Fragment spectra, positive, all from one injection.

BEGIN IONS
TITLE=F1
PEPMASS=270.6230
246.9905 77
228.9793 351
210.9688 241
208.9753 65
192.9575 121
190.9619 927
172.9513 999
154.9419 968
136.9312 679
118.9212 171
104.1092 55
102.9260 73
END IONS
Reads as inorganic or metal-containing ion. Retention time: 6.2 min.

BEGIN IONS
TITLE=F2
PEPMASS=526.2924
524.2742 68
482.2347 124
481.2327 393 C25H38O7P+
463.2215 65
388.2933 90
387.2900 462 C25H39O3+
385.2733 268 C25H37O3+
383.2501 62
361.2758 68
356.2964 105
354.2782 80
340.2904 226
339.2891 999 C21H39O3+
195.0024 60
184.0703 71
173.0203 87 C3H10O6P+
171.1177 76
157.1014 59 C12H13+
147.1170 56 C11H15+
135.1165 95 C10H15+
131.0872 68
121.1004 69 C9H13+
119.0835 67
109.1018 70 C8H13+
107.0846 56 C8H11+
95.0877 83
93.0701 60 C7H9+
81.0711 67
END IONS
Tentative composition C27H45NO7P+. A better scan would help confirm this. Retention time: 6.3 min.

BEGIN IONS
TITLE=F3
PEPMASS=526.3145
389.3074 53
354.2997 77 C21H40NO3+
342.3069 222
341.3043 999 C21H41O3+
340.2885 46
339.2888 272 C21H39O3+
285.2816 44
267.2690 42 C18H35O+
184.0722 125
173.0184 81
155.0106 64 C3H8O5P+
109.1026 67
98.9872 49
95.0863 47 C7H11+
88.0416 42
83.0892 45
81.0709 47
END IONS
Tentatively the lipid LPS 18:0 (C24H48NO9P, [M+H]+). Retention time: 6.8 min.

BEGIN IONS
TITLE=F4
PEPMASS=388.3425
388.3416 172 C22H46NO4+ precursor
284.2632 210
283.2627 999 C18H35O2+
150.1108 88
133.1058 70
132.1017 835 C6H14NO2+
114.0918 96 C6H12NO+
END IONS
Likely 2-[bis(2-hydroxyethyl)amino]ethyl hexadecanoate, CCCCCCCCCCCCCCCC(=O)OCCN(CCO)CCO or a close isomer (C22H45NO4, [M+H]+). Retention time: 6.7 min.
Candidates for C22H45NO4 [M+H]+, with the chance of each: 0.71 2-[bis(2-hydroxyethyl)amino]ethyl hexadecanoate, CCCCCCCCCCCCCCCC(=O)OCCN(CCO)CCO; 0.29 not listed

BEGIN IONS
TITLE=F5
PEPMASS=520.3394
520.3412 164 C26H51NO7P+ precursor
481.2359 60
459.2498 55
339.2879 115 C21H39O3+
337.2726 46 C21H37O3+
313.2723 88 C19H37O3+
185.0778 43
184.0729 999
146.9809 63
125.0010 55
104.1076 260 C5H14NO+
86.0991 69
END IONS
Tentatively the lipid LPC 18:2 (C26H50NO7P, [M+H]+). Retention time: 6.3 min.

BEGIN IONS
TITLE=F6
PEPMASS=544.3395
544.3365 53 C28H51NO7P+ precursor
521.1937 48
506.2328 46
505.2334 400
503.1903 70
487.2202 72
486.2073 59
485.2012 195
484.2506 78
483.2467 148
425.2687 68 C27H37O4+
385.2740 64 C25H37O3+
185.0766 75
184.0731 999
167.9783 82
120.9666 41
104.1085 43
END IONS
Likely the lipid LPC 20:4 or its isomer PC O-20:4 (C28H50NO7P, [M+H]+). Retention time: 6.2 min.

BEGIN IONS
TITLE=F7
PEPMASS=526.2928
524.2758 142
497.1944 57
482.2354 287
481.2323 999 C25H38O7P+
463.2219 137 C25H36O6P+
401.2623 85
386.2761 239
385.2733 824 C25H37O3+
383.2544 66 C18H40O6P+
361.2740 133 C23H37O3+
354.2778 189
216.0631 61 C5H15NO6P+
195.0016 115
184.0736 77
171.1162 72 C13H15+
159.1171 52 C12H15+
157.1008 68 C12H13+
145.1009 98 C11H13+
143.0842 70
133.1002 89 C10H13+
131.0856 120 C10H11+
120.9657 68
119.0862 109 C9H11+
117.0691 51 C9H9+
105.0696 106 C8H9+
98.9848 73 H4O4P+
93.0716 65
91.0552 74
END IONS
Tentative composition C27H45NO7P+. Retention time: 6.2 min.

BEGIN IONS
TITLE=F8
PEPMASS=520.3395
520.3406 146 C26H51NO7P+ precursor
518.3198 147
481.2324 53
460.2531 83
459.2482 319
337.2702 52
314.2754 93
313.2728 541 C19H37O3+
185.0772 62
184.0723 999
146.9816 495
124.9994 53 C2H6O4P+
104.1075 196 C5H14NO+
86.0978 88
END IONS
Likely the lipid LPC 18:2 (C26H50NO7P, [M+H]+). A better scan would help confirm this. Retention time: 6.3 min.

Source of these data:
Organism: Mus musculus
Instrument: impact
Preparation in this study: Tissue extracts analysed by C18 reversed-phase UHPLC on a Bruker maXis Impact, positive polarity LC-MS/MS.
Method: C18 RP-UHPLC positive maXis Impact
Material: uterus
Tags: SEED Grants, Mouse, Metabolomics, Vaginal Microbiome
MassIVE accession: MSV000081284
